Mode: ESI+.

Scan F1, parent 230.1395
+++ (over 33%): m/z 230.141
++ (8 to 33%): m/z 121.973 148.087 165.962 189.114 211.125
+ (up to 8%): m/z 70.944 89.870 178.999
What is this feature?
Tentative composition C12H16N5+. A better scan would help confirm this. Elutes at 566 s.

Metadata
Instrument: Q Exactive
Method: Kinetex 1.7 um C18
Run type: blank
Dataset: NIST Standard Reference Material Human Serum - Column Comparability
